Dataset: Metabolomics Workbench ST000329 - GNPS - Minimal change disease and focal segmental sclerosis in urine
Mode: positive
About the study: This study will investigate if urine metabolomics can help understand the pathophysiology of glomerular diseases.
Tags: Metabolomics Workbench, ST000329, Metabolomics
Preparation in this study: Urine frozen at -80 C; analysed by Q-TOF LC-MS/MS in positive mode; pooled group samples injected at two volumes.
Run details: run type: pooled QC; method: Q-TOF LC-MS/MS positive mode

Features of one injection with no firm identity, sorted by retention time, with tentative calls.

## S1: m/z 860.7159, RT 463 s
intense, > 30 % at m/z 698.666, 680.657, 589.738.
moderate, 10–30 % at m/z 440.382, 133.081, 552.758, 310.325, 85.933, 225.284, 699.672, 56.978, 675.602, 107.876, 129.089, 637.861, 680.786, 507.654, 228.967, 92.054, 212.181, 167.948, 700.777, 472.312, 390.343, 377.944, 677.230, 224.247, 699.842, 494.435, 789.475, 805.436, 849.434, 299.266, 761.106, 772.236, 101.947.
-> Best ion formula, uncertain: C49H98NO10+. Much of the strong signal is not assigned to this ion.

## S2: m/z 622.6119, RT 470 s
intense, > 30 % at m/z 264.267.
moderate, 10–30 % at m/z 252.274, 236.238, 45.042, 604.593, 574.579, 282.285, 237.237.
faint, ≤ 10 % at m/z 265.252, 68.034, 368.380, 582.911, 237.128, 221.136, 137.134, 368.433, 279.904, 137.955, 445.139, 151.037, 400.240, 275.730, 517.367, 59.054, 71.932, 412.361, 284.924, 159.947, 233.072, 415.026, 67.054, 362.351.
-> Likely the lipid Cer 40:1;O2 (C40H79NO3, [M+H]+).

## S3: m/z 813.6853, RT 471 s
intense, > 30 % at m/z 184.074 [C12H10NO+].
moderate, 10–30 % at m/z 795.691, 264.271, 184.112 [C13H14N+], 633.634 [C46H81+], 813.678 [C47H94N2O6P+ (precursor)], 93.070 [C7H9+], 615.603, 795.783.
faint, ≤ 10 % at m/z 393.204, 751.130, 478.440, 666.743, 253.279, 273.284, 156.188, 707.260, 476.203, 720.937, 346.703, 384.686, 458.766, 420.366, 686.128, 744.978, 616.744, 449.366, 426.220, 749.736, 412.779, 240.194 [C14H26NO2+], 558.556 [C38H72NO+], 88.953, 694.713, 387.473, 229.743.
-> Likely the lipid SM 42:2;O2 (C47H93N2O6P, [M+H]+).

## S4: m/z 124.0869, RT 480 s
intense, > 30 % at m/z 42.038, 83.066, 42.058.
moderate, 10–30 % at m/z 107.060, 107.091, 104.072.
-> Ion C6H10N3+, likely [M+H]+ of C6H9N3; structure open. Much of the strong signal is not assigned to this ion.

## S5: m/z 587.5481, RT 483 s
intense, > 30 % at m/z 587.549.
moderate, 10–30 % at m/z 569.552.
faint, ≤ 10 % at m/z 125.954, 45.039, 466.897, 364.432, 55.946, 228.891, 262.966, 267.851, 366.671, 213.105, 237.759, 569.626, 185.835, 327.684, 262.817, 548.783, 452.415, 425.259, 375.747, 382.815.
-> Reads as inorganic or metal-containing ion.

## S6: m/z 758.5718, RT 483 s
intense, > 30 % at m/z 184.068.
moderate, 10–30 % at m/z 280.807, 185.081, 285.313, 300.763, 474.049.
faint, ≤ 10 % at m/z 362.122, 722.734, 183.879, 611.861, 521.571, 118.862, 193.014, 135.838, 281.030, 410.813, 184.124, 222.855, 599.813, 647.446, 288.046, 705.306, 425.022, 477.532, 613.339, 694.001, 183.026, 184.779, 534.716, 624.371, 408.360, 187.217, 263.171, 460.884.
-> Best ion formula, uncertain: C42H81NO8P+. Much of the strong signal is not assigned to this ion.

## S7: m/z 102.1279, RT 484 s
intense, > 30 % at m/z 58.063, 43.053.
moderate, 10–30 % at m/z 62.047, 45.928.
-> Composition C6H16N+; not identified further. Much of the strong signal is not assigned to this ion.

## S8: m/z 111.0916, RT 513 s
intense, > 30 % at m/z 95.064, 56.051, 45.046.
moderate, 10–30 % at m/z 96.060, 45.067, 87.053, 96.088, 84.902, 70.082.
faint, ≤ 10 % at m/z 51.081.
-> Best ion formula, uncertain: C6H11N2+. Much of the strong signal is not assigned to this ion.

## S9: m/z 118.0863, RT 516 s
intense, > 30 % at m/z 58.066 [C3H8N+ (C2H4O2 lost)].
moderate, 10–30 % at m/z 43.042.
faint, ≤ 10 % at m/z 46.807, 99.410, 76.564, 59.029.
-> Composition C5H12NO2+; not identified further.

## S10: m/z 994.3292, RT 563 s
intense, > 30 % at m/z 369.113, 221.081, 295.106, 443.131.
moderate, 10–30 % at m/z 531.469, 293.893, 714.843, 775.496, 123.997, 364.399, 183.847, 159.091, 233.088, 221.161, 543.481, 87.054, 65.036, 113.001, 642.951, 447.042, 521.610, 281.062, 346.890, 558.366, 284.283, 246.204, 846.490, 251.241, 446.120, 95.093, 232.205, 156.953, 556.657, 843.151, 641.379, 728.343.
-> By mass alone: 159.091 C10H11N2+, 87.054 C3H7N2O+. No formula scored well. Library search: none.

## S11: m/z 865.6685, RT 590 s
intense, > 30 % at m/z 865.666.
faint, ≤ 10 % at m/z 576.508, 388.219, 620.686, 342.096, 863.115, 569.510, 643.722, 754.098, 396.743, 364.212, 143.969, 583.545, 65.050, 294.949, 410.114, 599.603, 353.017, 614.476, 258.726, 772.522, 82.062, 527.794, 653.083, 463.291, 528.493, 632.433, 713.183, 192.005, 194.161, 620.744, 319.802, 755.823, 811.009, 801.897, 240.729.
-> Composition C53H94KO6+; not identified further. Another ion of the same compound would help confirm this.

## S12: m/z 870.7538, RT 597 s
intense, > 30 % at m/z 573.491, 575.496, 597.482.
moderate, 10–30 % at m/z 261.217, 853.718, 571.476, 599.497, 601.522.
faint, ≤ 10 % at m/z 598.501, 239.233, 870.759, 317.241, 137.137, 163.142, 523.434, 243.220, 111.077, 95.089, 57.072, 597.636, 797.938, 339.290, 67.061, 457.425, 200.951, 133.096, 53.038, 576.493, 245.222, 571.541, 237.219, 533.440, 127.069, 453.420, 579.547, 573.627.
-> Composition C55H100NO6+; not identified further. A better scan would help confirm this.

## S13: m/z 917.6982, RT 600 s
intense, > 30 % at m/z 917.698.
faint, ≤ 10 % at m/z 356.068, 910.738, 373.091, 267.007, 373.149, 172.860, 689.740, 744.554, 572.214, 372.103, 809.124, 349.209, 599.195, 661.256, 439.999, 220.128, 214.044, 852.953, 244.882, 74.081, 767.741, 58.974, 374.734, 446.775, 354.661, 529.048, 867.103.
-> Best ion formula, uncertain: C57H98KO6+. Another ion of the same compound would help confirm this.

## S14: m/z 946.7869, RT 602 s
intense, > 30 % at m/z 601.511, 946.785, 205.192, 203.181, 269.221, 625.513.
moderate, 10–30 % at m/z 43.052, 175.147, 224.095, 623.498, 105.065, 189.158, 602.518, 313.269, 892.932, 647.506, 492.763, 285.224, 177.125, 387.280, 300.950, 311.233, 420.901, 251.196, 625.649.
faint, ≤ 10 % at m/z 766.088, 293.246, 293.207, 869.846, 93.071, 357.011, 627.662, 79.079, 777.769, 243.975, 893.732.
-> Best ion formula, uncertain: C61H104NO6+.

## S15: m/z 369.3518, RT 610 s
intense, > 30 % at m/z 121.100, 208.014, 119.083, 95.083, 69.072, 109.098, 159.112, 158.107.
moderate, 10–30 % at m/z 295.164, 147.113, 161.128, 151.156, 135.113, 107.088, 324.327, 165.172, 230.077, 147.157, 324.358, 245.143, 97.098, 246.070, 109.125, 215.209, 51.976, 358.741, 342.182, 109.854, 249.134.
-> Best ion formula, uncertain: C27H45+. Much of the strong signal is not assigned to this ion.

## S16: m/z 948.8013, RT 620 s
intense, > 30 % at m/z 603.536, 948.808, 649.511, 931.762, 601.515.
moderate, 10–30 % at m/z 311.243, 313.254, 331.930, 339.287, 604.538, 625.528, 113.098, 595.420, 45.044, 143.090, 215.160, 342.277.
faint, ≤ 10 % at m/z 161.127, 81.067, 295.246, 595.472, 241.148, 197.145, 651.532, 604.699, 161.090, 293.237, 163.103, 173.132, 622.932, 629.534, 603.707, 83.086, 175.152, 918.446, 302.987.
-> By mass alone: 173.132 C13H17+. No formula scored well. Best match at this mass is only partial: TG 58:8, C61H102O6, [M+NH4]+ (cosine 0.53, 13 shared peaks).
